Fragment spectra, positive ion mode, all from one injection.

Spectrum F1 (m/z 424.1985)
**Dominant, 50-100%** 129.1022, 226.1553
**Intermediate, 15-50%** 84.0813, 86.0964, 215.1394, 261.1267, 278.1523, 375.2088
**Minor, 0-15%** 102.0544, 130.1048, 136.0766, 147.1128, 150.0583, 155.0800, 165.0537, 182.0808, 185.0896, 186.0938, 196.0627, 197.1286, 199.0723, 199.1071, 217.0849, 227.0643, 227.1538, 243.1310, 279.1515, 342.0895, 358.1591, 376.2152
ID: Fragments with one fitting formula: 147.1128 C6H15N2O2+, 136.0766 C8H10NO+, 102.0544 C4H8NO2+, 86.0964 C5H12N+, 84.0813 C5H10N+. Often a marker: 86.0964 (leucine or isoleucine immonium), 84.0813 (lysine or pipecolate immonium); isomers are possible. Elutes at 2.9 min.

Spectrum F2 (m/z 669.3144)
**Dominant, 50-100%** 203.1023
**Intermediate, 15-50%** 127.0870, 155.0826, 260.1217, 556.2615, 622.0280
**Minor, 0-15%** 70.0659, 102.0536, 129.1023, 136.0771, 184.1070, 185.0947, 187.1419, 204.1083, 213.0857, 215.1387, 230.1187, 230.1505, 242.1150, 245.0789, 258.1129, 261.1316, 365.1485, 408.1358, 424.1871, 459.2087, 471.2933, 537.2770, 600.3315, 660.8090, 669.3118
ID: Fragments with one fitting formula: 127.0870 C6H11N2O+, 70.0659 C4H8N+. Elutes at 2.8 min.

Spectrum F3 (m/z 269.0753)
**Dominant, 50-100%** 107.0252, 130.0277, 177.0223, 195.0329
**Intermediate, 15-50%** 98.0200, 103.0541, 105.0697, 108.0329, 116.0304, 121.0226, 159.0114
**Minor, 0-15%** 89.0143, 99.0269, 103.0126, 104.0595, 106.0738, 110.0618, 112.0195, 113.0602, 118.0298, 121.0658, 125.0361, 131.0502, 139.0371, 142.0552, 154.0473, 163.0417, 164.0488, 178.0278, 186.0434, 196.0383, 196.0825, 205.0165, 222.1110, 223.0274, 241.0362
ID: Fragments with one fitting formula: 103.0541 C8H7+. Elutes at 3.0 min.

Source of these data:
Source given for the study: food metagenome
Mass spectrometer: maXis
Preparation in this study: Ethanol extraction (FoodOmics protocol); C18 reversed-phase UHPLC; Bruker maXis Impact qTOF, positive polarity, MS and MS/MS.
Sample metadata: method: C18 reversed-phase UHPLC, maXis Impact, positive mode; material: turkey; extract: ethanol
Title: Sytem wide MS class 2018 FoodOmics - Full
Tags: GFOP, MS course project, food, beverage, tomato, tea
